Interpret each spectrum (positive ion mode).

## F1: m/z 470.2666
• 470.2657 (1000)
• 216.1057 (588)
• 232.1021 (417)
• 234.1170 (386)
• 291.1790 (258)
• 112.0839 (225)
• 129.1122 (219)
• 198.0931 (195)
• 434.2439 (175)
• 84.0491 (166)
Losses from the precursor: 2 H2O to 434.2439. Observed at 0.2 min.

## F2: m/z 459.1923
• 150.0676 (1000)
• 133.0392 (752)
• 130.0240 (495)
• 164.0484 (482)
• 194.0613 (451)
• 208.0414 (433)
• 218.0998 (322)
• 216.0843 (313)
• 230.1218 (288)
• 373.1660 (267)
Ranked ion formulas (unconfirmed): C19H31N4O7S+, score 0.17. Observed at 0.7 min.

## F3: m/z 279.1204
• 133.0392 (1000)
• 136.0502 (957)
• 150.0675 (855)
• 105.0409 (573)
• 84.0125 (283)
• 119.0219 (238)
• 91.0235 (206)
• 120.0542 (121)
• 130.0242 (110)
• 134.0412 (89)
No confident match or formula. Observed at 0.7 min.

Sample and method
Sample origin: Amanita silvicola
MS platform: impact HD
This injection: material: mushroom fruiting body tissue; extract: methanol; setting: wild collected, mushroom festival, rural
Project: Mount Pisgah Mushrooms 2019 Samples
Accession: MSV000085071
